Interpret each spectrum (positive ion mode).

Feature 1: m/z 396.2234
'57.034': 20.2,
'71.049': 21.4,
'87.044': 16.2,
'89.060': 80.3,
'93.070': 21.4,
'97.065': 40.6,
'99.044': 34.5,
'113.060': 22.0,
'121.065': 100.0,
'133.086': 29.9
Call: Ion formula probably C17H34NO9+. This ion alone may not settle the call. Elutes at 242 s.
Peaks: 133.086 C6H13O3+; 121.065 C8H9O+; 113.060 C6H9O2+; 99.044 C5H7O2+; 97.065 C6H9O+; 93.070 C7H9+; 89.060 C4H9O2+; 87.044 C4H7O2+; 71.049 C4H7O+; 57.034 C3H5O+

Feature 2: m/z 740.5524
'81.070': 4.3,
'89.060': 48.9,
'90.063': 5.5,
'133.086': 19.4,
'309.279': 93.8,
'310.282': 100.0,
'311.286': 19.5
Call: Ion C38H78NO12+, likely [M+NH4]+ of C38H74O12; structure open. Elutes at 449 s.
Peaks: 309.279 C20H37O2+; 133.086 C6H13O3+; 89.060 C4H9O2+; 81.070 C6H9+
Candidates for C38H74O12 [M+NH4]+, with the chance of each: CCCCCCCCC=CCCCCCCCC(=O)OCCOCCOCCOCCOCCOCCOCCOCCOCCOCCO (in silico), p=22%; not listed, p=78%

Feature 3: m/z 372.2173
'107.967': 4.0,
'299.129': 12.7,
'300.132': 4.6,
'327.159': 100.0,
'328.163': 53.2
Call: Ion formula probably C22H30NO4+. Elutes at 408 s.
Peaks: 327.159 C20H23O4+ loss of C2H7N; 299.129 C18H19O4+ loss of C4H11N

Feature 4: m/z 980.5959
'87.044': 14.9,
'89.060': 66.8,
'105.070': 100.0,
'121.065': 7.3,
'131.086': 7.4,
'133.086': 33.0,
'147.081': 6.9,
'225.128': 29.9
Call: Fragments with one fitting formula: 133.086 C6H13O3+, 131.086 C10H11+, 121.065 C8H9O+, 105.070 C8H9+, 89.060 C4H9O2+, 87.044 C4H7O2+. Often a marker: 133.086 (polyethylene glycol unit), 89.060 (polyethylene glycol unit); isomers are possible. No confident formula. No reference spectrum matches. Elutes at 360 s.

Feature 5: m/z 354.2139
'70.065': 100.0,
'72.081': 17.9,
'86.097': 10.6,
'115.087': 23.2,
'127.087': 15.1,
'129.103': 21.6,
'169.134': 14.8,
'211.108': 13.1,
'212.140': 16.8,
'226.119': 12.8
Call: Ion formula probably C16H28N5O4+. Elutes at 40 s.
Peaks: 226.119 C10H16N3O3+ loss of C6H12N2O; 212.140 C10H18N3O2+ loss of C6H10N2O2; 211.108 C10H15N2O3+ loss of C6H13N3O; 169.134 C9H17N2O+ loss of C7H11N3O3; 129.103 C6H13N2O+; 127.087 C6H11N2O+; 115.087 C5H11N2O+; 86.097 C5H12N+; 72.081 C4H10N+; 70.065 C4H8N+

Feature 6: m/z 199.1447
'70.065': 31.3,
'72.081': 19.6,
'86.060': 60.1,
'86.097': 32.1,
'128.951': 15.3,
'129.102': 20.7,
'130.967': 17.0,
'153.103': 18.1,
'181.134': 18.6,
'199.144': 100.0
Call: Ion formula probably C10H19N2O2+. Elutes at 36 s.
Peaks: 199.144 C10H19N2O2+ (precursor); 181.134 C10H17N2O+ loss of H2O; 153.103 C8H13N2O+ loss of C2H6O; 129.102 C6H13N2O+ loss of C4H6O; 86.097 C5H12N+ loss of C5H7NO2; 86.060 C4H8NO+ loss of C6H11NO; 72.081 C4H10N+ loss of C6H9NO2; 70.065 C4H8N+ loss of C6H11NO2

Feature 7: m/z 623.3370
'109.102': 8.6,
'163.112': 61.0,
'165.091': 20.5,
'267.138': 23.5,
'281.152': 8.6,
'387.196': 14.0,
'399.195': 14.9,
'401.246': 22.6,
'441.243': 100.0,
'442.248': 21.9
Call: Fragments with one fitting formula: 165.091 C10H13O2+, 163.112 C11H15O+, 109.102 C8H13+. No confident formula. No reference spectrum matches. Elutes at 473 s.

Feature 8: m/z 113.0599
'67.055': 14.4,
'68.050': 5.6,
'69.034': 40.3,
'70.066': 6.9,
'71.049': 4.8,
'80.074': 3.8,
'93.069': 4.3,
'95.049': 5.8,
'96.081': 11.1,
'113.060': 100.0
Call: Losses from the precursor: H2O to 95.049, C2H2O to 71.049, CH2O2 to 67.055. Fragments with one fitting formula: 95.049 C6H7O+, 71.049 C4H7O+, 69.034 C4H5O+, 68.050 C4H6N+, 67.055 C5H7+. No confident formula. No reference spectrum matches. Elutes at 166 s.

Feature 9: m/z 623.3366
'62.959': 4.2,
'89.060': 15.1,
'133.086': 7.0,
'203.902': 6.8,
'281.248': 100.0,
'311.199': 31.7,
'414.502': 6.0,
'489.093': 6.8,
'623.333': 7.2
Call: Fragments with one fitting formula: 133.086 C6H13O3+, 89.060 C4H9O2+. Often a marker: 89.060 (polyethylene glycol unit); isomers are possible. No confident formula. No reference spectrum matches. Elutes at 417 s.

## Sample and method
Organism or sample type: Homo sapiens
MS platform: Q Exactive
Method: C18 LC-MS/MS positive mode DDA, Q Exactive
Material: tooth crown (enamel and dentin)
Treatment: peroxymonosulfate bleaching
Study: phase 3 300 human teeth samples
Accession: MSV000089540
